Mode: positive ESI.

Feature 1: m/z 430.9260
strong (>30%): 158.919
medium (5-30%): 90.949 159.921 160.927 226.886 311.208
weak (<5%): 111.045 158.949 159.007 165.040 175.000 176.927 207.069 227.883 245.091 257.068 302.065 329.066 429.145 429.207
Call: Likely inorganic or metal-containing ion. This scan alone may not settle the call. (p = 0.61). tR 12.6 min.

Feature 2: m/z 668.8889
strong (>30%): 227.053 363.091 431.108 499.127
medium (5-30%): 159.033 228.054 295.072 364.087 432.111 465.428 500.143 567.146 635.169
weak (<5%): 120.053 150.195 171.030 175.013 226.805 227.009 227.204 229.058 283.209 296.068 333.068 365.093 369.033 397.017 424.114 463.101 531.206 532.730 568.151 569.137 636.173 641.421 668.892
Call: Likely inorganic or metal-containing ion. This scan alone may not settle the call. (p = 0.66). tR 13.1 min.

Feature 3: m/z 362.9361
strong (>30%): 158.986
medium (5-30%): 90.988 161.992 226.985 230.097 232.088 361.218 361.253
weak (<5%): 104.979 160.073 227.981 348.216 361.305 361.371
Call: Likely inorganic or metal-containing ion. This scan alone may not settle the call. (p = 0.73). tR 13.2 min.

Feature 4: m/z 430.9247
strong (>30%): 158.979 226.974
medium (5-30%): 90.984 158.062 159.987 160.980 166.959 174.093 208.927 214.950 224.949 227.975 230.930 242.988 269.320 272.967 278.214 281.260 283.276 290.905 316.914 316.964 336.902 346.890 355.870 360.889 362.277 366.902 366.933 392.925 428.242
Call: Likely inorganic or metal-containing ion. This scan alone may not settle the call. (p = 0.77). tR 13.3 min.

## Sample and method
Organism listed for the study: Scleractinia
Mass spectrometer: maXis
Preparation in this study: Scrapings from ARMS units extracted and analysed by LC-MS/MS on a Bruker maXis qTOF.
Material: ARMS unit scrapings
Setting: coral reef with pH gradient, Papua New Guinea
Method: maXis qTOF LC-MS
Study: Papua New Guinea pH gradient ARMS
Tags: marine, coral, ARMS
